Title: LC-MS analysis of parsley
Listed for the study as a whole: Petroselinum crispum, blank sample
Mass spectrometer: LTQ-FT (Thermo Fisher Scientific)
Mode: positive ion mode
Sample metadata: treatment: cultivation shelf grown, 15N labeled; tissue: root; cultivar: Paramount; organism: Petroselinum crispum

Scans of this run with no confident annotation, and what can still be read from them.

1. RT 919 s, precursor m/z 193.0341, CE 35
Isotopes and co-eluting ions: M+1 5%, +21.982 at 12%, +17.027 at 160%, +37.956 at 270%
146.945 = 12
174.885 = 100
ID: Likely inorganic or metal-containing ion. This scan alone may not settle the call. (p = 0.78)

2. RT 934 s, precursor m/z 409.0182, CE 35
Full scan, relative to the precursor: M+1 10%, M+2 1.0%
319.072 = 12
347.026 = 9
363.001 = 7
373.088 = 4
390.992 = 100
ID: Likely inorganic or metal-containing ion. This scan alone may not settle the call. (p = 0.78)

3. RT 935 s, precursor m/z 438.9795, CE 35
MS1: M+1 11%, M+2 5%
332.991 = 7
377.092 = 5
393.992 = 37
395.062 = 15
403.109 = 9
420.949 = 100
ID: Likely inorganic or metal-containing ion. This scan alone may not settle the call. (p = 0.78)

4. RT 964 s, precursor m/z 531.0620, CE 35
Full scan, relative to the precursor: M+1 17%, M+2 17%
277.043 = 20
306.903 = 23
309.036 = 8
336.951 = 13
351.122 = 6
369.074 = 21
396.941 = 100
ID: Likely inorganic or metal-containing ion. This scan alone may not settle the call. (p = 0.78)

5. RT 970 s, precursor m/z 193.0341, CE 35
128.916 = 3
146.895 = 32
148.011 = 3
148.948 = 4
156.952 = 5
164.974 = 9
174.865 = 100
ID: Likely inorganic or metal-containing ion. (p = 0.65) The spectrum may be mixed.

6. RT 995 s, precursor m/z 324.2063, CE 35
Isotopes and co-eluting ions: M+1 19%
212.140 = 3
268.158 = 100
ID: Tentative formulas, best first: C20H26N3O+ 0.74. Top candidate: [M+H]+ of C20H25N3O.

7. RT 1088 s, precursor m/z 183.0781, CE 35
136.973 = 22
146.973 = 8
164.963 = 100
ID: Tentative composition C6H16O4P+. Much of the strong signal is not assigned to this ion. The spectrum may be mixed.

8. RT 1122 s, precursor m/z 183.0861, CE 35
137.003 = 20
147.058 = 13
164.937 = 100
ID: Tentative composition C6H15O6+. This scan alone may not settle the call. Much of the strong signal is not assigned to this ion. The spectrum may be mixed.

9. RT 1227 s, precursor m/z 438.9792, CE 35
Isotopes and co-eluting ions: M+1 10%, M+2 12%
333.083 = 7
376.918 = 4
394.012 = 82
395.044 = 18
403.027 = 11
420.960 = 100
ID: Likely inorganic or metal-containing ion. This scan alone may not settle the call. (p = 0.78)

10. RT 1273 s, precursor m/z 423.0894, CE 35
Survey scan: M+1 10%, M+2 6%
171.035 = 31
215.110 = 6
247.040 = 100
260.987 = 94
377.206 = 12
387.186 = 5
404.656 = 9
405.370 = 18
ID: Tentative formulas, best first: C11H23N2O13S+ 0.25.

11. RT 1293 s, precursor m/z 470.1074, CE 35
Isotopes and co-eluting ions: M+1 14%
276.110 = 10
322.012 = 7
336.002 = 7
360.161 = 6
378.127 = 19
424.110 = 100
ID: Unknown.

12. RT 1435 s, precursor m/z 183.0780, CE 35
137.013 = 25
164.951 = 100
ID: Tentative composition C6H16O4P+. This scan alone may not settle the call. Much of the strong signal is not assigned to this ion. The spectrum may be mixed.

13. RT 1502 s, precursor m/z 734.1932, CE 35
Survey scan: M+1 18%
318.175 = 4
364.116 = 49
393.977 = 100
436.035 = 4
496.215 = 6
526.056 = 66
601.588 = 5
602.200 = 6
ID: No annotation.

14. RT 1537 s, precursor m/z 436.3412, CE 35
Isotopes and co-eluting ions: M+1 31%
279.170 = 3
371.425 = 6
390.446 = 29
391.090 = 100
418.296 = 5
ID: Tentative composition C26H46NO4+. This scan alone may not settle the call. Much of the strong signal is not assigned to this ion.

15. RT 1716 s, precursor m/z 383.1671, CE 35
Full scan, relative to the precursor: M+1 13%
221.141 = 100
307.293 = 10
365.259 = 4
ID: Unknown.

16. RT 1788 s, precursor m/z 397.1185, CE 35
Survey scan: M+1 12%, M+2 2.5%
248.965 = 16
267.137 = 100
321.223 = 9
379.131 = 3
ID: Tentative formulas, best first: C22H22O5P+ 0.16; C20H23NaO5P+ 0.13.

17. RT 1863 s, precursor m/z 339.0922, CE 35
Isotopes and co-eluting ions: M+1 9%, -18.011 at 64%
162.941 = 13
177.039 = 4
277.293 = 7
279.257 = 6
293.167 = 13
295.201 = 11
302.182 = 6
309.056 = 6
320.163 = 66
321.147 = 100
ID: Tentative composition C12H19O11+. Much of the strong signal is not assigned to this ion.

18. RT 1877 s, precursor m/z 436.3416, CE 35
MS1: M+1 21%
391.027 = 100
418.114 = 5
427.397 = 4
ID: Tentative composition C26H46NO4+. Much of the strong signal is not assigned to this ion.

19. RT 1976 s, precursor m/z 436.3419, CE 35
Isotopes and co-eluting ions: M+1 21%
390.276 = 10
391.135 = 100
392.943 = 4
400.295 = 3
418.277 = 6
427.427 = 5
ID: Tentative composition C26H46NO4+. Much of the strong signal is not assigned to this ion.
